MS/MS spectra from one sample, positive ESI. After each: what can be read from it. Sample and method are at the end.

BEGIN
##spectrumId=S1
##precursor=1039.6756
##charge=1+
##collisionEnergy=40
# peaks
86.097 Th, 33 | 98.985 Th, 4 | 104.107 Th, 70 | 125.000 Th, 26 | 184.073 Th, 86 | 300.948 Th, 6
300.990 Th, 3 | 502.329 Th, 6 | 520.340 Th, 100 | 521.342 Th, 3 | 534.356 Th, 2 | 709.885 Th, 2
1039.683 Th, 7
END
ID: Tentative composition C52H101N2O14P2+. Likely class: Glycerophospholipids. Estimated probability 0.84. Elutes at 558 s.
Peak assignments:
  86.097 C5H12N+
  104.107 C5H14NO+
  125.000 C2H6O4P+
  184.073 C5H15NO4P+
  502.329 C26H49NO6P+
  1039.683 precursor

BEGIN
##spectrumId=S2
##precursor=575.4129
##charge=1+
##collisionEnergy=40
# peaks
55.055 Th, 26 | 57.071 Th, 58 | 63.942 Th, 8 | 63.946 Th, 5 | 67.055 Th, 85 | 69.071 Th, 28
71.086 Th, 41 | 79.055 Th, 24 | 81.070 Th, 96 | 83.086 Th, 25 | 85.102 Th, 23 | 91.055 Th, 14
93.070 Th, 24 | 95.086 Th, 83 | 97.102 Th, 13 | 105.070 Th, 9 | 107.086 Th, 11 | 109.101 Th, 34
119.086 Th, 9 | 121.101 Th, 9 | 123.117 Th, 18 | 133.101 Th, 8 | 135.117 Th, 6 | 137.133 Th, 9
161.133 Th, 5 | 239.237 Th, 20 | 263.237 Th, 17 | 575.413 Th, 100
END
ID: Ranked ion formulas (unconfirmed): C31H59O9+ (100% of fragment height); C35H59O4S+ (100% of fragment height). By mass alone: 137.133 C10H17+, 135.117 C10H15+, 133.101 C10H13+, 123.117 C9H15+, 121.101 C9H13+, 119.086 C9H11+, 109.101 C8H13+, 107.086 C8H11+, 105.070 C8H9+, 97.102 C7H13+, 95.086 C7H11+, 93.070 C7H9+, 91.055 C7H7+, 85.102 C6H13+, 83.086 C6H11+, 81.070 C6H9+, 79.055 C6H7+, 71.086 C5H11+, 69.071 C5H9+, 67.055 C5H7+, 57.071 C4H9+, 55.055 C4H7+. The spectrum may be mixed. Elutes at 558 s.

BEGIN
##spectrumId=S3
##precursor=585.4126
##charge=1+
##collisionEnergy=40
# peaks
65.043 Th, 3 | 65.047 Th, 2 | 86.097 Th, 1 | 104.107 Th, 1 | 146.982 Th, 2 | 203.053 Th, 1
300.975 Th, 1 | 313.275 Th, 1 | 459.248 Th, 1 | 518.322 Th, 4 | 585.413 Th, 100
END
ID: By mass alone: 104.107 C5H14NO+, 86.097 C5H12N+. Elutes at 558 s.

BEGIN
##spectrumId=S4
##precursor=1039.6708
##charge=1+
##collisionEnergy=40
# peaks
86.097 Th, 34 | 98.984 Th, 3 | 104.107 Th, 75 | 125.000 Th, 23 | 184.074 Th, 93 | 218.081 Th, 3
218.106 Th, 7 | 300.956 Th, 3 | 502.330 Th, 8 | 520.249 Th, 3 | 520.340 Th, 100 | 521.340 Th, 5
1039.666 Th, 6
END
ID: Tentative composition C52H101N2O14P2+. Estimated probability 0.84. Elutes at 559 s.
Peak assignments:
  86.097 C5H12N+
  104.107 C5H14NO+
  125.000 C2H6O4P+
  184.074 C5H15NO4P+
  502.330 C26H49NO6P+
  1039.666 precursor

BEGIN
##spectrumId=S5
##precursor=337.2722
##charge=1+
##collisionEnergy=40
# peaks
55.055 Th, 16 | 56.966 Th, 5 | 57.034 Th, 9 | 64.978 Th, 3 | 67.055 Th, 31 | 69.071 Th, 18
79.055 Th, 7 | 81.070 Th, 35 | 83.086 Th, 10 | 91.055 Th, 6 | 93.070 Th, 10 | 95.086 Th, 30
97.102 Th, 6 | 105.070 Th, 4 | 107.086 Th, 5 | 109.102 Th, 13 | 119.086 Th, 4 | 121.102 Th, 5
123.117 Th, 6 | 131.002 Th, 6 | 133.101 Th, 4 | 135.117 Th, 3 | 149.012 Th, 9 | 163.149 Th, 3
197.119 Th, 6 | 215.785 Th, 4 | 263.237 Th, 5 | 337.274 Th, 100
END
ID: A weak lead: MG 18:2, C21H38O4, [M+H-H2O]+. Estimated probability 0.70. Elutes at 559 s.
Peak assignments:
  55.055 C4H7+
  57.034 C3H5O+
  67.055 C5H7+
  69.071 C5H9+
  79.055 C6H7+
  81.070 C6H9+
  83.086 C6H11+
  91.055 C7H7+
  93.070 C7H9+
  95.086 C7H11+
  97.102 C7H13+
  105.070 C8H9+
  107.086 C8H11+
  109.102 C8H13+
  119.086 C9H11+
  121.102 C9H13+
  123.117 C9H15+
  133.101 C10H13+
  135.117 C10H15+
  163.149 C12H19+
  263.237 C18H31O+ loss of C3H6O2
  337.274 precursor

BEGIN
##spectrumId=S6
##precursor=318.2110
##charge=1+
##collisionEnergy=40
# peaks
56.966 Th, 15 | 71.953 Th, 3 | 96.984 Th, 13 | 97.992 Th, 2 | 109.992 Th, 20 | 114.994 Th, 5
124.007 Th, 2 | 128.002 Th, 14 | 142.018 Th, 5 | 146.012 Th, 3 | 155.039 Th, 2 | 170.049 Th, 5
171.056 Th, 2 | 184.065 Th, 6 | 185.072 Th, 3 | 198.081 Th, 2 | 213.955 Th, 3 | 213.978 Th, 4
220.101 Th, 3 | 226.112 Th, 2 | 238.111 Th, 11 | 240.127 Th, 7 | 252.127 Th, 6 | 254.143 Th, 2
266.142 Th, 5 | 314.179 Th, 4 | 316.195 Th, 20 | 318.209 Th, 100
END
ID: Likely calcium adduct ion: CaC18H32NO+. Estimated probability 0.88. The spectrum may be mixed. Elutes at 559 s.

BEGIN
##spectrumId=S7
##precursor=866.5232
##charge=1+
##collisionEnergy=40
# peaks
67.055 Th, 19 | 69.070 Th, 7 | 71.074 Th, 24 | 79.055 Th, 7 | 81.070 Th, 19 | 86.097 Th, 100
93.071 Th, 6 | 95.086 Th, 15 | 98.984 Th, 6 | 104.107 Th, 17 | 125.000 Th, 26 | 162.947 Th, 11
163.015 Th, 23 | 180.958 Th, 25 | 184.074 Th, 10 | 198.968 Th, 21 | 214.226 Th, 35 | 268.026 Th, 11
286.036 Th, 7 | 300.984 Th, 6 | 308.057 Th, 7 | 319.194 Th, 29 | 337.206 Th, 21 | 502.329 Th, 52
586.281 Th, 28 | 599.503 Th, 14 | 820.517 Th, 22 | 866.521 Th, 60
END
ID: By mass alone: 104.107 C5H14NO+, 95.086 C7H11+, 93.071 C7H9+, 86.097 C5H12N+, 81.070 C6H9+, 79.055 C6H7+, 69.070 C5H9+, 67.055 C5H7+. Elutes at 559 s.

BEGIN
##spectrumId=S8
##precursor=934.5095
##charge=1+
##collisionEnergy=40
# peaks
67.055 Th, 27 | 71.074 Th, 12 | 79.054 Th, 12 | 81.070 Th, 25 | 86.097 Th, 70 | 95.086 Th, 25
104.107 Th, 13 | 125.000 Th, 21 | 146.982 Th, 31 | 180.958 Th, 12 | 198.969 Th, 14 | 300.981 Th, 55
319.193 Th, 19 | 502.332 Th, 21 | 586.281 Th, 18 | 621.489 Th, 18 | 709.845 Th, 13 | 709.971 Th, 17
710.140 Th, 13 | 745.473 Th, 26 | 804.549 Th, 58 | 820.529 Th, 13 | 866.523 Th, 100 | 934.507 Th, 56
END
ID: By mass alone: 104.107 C5H14NO+, 95.086 C7H11+, 86.097 C5H12N+, 81.070 C6H9+, 79.054 C6H7+, 67.055 C5H7+. Elutes at 560 s.

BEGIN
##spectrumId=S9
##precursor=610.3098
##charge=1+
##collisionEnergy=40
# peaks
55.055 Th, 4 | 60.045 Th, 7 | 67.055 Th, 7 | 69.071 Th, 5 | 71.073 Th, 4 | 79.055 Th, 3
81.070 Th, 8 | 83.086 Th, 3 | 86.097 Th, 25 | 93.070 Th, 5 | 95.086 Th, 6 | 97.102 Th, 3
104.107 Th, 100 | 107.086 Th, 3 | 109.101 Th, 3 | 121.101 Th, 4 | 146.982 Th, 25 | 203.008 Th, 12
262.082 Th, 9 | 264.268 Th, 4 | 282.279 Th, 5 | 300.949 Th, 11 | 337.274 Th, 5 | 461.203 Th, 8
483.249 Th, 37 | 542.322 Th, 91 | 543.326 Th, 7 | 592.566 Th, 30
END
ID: By mass alone: 104.107 C5H14NO+, 95.086 C7H11+, 86.097 C5H12N+, 81.070 C6H9+, 67.055 C5H7+, 60.045 C2H6NO+. Elutes at 560 s.

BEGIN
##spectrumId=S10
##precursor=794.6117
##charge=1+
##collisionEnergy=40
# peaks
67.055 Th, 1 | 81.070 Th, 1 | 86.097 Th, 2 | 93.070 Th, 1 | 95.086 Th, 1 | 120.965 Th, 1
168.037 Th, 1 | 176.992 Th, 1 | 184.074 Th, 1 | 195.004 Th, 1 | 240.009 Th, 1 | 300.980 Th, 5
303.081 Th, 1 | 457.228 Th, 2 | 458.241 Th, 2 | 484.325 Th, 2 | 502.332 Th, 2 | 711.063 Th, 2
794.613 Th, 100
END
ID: By mass alone: 95.086 C7H11+, 93.070 C7H9+, 86.097 C5H12N+, 81.070 C6H9+, 67.055 C5H7+. Elutes at 560 s.

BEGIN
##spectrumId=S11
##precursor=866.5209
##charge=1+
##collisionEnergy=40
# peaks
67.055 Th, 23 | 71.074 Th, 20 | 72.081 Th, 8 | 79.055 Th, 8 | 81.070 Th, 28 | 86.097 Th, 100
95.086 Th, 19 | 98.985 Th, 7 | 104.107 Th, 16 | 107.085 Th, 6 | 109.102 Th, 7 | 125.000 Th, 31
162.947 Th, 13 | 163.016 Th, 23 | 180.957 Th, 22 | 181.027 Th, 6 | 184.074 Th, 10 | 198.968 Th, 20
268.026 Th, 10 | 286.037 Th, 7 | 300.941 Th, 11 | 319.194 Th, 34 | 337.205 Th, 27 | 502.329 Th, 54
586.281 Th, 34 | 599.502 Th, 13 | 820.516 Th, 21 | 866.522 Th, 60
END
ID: Precursor loses CH2O2 to 820.516. By mass alone: 109.102 C8H13+, 107.085 C8H11+, 104.107 C5H14NO+, 95.086 C7H11+, 86.097 C5H12N+, 81.070 C6H9+, 79.055 C6H7+, 72.081 C4H10N+, 67.055 C5H7+. Elutes at 560 s.

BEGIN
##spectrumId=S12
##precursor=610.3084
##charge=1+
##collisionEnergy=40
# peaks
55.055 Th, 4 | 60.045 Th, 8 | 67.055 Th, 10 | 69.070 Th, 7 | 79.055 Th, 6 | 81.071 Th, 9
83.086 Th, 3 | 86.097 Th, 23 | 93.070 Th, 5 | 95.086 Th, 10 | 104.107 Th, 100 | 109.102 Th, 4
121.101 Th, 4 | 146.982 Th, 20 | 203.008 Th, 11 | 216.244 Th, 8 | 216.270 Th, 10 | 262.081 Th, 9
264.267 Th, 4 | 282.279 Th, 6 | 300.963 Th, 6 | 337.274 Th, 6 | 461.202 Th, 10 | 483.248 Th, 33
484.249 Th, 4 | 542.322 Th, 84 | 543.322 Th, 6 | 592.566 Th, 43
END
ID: By mass alone: 104.107 C5H14NO+, 95.086 C7H11+, 93.070 C7H9+, 86.097 C5H12N+, 81.071 C6H9+, 79.055 C6H7+, 69.070 C5H9+, 67.055 C5H7+, 60.045 C2H6NO+. Elutes at 561 s.

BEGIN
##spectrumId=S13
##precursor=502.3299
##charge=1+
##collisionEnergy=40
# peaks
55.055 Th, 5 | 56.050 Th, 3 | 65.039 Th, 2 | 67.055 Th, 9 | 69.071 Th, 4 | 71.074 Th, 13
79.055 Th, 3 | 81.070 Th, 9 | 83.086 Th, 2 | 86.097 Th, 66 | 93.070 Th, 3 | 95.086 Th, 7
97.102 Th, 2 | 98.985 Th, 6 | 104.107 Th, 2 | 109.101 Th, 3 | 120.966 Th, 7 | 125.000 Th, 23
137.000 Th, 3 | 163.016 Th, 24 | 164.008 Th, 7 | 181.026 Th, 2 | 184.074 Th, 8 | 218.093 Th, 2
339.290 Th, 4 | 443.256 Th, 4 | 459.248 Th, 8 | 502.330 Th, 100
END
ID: Ion C26H49NO6P+, likely [M+H]+ of C26H48NO6P; structure open. Likely class: Glycerophospholipids. Estimated probability 0.71. Elutes at 561 s.
Peak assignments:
  55.055 C4H7+
  67.055 C5H7+
  69.071 C5H9+
  79.055 C6H7+
  81.070 C6H9+
  86.097 C5H12N+
  93.070 C7H9+
  95.086 C7H11+
  98.985 H4O4P+
  125.000 C2H6O4P+
  137.000 C3H6O4P+
  163.016 C5H8O4P+
  184.074 C5H15NO4P+
  339.290 C21H39O3+
  443.256 C23H40O6P+ loss of C3H9N
  502.330 precursor

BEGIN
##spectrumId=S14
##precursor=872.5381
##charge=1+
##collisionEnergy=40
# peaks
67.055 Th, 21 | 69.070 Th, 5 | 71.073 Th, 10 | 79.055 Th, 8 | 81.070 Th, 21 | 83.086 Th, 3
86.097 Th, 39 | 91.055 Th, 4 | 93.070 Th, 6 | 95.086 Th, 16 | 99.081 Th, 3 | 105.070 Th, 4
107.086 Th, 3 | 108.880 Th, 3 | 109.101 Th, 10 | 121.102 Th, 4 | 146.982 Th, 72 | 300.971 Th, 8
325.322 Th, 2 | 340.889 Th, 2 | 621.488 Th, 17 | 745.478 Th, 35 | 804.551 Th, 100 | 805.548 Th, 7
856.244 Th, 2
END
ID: By mass alone: 109.101 C8H13+, 95.086 C7H11+, 93.070 C7H9+, 86.097 C5H12N+, 81.070 C6H9+, 79.055 C6H7+, 67.055 C5H7+. Elutes at 561 s.

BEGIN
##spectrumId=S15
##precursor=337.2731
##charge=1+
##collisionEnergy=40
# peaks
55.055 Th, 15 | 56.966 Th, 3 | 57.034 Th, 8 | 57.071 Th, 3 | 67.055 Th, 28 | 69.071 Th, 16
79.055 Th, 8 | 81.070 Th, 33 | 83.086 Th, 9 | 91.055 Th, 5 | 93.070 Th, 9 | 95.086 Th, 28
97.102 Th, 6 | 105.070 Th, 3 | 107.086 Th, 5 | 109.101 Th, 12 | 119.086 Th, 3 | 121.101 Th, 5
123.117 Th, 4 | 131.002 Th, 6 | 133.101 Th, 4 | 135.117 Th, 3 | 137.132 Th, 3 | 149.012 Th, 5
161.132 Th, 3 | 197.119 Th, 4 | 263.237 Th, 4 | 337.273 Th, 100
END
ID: Probably MG 18:2, C21H38O4, as [M+H-H2O]+. Estimated probability 0.70. Elutes at 561 s.
Peak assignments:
  55.055 C4H7+
  57.034 C3H5O+
  57.071 C4H9+
  67.055 C5H7+
  69.071 C5H9+
  79.055 C6H7+
  81.070 C6H9+
  83.086 C6H11+
  91.055 C7H7+
  93.070 C7H9+
  95.086 C7H11+
  97.102 C7H13+
  105.070 C8H9+
  107.086 C8H11+
  109.101 C8H13+
  119.086 C9H11+
  121.101 C9H13+
  123.117 C9H15+
  133.101 C10H13+
  135.117 C10H15+
  137.132 C10H17+
  161.132 C12H17+
  263.237 C18H31O+ loss of C3H6O2
  337.273 precursor

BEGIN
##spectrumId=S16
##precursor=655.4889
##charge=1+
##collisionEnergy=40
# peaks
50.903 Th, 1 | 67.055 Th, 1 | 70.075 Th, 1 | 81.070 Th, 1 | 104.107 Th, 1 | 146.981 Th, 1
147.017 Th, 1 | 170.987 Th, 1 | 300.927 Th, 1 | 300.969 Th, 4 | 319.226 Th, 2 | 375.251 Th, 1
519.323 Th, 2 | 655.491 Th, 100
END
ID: Tentative composition C39H68NaO6+. This scan alone may not settle the call. Elutes at 562 s.

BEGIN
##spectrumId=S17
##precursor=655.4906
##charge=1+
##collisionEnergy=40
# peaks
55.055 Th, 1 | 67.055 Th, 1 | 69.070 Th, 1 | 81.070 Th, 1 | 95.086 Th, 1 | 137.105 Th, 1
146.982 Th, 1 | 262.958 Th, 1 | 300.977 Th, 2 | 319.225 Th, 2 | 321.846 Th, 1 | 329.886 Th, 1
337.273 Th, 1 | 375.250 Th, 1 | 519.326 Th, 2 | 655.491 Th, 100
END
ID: Tentative composition C39H68NaO6+. Elutes at 562 s.

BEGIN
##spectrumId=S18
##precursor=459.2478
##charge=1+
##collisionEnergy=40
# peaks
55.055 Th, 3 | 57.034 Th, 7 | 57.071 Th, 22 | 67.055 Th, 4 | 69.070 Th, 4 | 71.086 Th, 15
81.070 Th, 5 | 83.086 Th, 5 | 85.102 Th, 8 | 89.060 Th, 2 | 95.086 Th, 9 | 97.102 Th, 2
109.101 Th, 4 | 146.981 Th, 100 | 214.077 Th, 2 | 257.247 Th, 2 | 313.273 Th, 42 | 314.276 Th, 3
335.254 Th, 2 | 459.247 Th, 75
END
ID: Tentative composition C21H41NaO7P+. Likely class: Glycerophospholipids. Possibly formed in the source. Estimated probability 0.59. Elutes at 563 s.
Peak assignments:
  57.034 C3H5O+
  57.071 C4H9+
  69.070 C5H9+
  71.086 C5H11+
  81.070 C6H9+
  83.086 C6H11+
  85.102 C6H13+
  95.086 C7H11+
  109.101 C8H13+
  146.981 C2H5NaO4P+
  313.273 C19H37O3+
  459.247 precursor

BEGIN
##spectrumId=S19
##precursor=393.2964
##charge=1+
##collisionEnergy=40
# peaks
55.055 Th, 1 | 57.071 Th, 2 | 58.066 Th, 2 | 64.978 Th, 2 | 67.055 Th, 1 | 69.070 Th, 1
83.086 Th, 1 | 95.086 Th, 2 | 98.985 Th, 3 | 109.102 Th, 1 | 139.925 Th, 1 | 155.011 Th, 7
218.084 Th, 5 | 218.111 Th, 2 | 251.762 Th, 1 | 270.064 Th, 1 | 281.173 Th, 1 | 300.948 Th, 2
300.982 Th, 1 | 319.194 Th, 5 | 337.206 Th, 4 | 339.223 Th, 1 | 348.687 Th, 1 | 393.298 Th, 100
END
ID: By mass alone: 109.102 C8H13+, 95.086 C7H11+, 83.086 C6H11+, 69.070 C5H9+, 67.055 C5H7+, 58.066 C3H8N+, 57.071 C4H9+, 55.055 C4H7+. Elutes at 563 s.

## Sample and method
Sample origin: Triticum aestivum
Instrument: Thermo Q Exactive HF-X Orbitrap
Strain: Zhengmai 7698
Material: grain
Extract: 80% methanol
Method: positive polarity, C18
Sample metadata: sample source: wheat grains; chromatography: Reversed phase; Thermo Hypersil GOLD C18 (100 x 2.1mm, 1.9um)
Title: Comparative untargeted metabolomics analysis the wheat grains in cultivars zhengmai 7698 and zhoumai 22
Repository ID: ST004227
